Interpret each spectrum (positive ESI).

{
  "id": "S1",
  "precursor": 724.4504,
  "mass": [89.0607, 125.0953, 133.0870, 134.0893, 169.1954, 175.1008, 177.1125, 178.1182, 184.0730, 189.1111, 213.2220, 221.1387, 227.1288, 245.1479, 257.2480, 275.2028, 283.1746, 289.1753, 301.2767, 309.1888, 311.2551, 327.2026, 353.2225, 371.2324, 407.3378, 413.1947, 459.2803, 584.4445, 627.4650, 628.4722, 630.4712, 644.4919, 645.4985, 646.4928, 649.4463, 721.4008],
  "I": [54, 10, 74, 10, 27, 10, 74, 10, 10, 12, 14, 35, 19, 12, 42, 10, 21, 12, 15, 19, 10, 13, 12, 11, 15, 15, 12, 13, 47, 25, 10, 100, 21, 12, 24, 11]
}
Neutral losses: SO3 to 644.4919. Low-mass fragments fit 169.1954 C12H25+, 89.0607 C4H9O2+. No formula scored well. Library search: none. tR 5.9 min.

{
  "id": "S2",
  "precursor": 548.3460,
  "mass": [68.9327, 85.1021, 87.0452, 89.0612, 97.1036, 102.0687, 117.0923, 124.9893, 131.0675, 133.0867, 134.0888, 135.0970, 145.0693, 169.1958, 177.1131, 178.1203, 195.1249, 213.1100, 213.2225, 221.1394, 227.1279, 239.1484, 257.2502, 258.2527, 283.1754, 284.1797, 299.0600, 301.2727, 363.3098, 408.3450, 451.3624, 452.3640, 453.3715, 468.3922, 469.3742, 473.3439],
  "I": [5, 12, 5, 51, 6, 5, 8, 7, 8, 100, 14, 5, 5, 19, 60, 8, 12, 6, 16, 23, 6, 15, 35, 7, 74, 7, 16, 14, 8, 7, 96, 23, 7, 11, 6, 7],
  "assignment": ["", "C6H13+", "", "", "", "", "", "", "", "", "", "", "", "C12H25+", "", "", "C11H17NO2+•", "", "C14H29O+", "", "C12H19O4+", "C10H23O6+", "", "", "C12H27O7+", "", "", "C18H37O3+", "C20H43O5+ (C4H11NO5S lost)", "", "C24H51O7+ (H3NO3S lost)", "", "", "", "", ""]
}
[M+NH4]+ of C24H50O10S; a weak lead is CCCCCCCCCCCCOCCOCCOCCOCCOCCOCCOS(=O)(=O)O or something close to it. tR 6.0 min.
Possible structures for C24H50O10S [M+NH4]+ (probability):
  CCCCCCCCCCCCOCCOCCOCCOCCOCCOCCOS(=O)(=O)O: 0.66
  other: 0.34

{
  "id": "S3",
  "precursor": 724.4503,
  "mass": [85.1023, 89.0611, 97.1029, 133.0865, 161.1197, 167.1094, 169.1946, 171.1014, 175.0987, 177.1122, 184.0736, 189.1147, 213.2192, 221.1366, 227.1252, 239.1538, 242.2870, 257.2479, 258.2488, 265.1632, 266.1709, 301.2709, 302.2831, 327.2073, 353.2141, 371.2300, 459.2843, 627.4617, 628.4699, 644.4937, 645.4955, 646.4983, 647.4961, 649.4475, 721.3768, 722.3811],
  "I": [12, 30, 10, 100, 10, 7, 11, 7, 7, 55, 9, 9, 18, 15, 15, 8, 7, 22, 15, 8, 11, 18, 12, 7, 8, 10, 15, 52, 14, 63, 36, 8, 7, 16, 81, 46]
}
Neutral losses: SO3 to 644.4937. Low-mass fragments fit 169.1946 C12H25+. No formula scored well. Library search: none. tR 6.1 min.

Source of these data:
Species: Homo sapiens
MS platform: maXis
Run details: clinical group: transplant recipients, chronic illness; side: Left; treatment: immunosuppressant therapy after organ transplant; material: hand skin swab; method: reverse phase C18, ESI positive, maXis Impact HD; extract: methanol 100%; time: lab visit
Data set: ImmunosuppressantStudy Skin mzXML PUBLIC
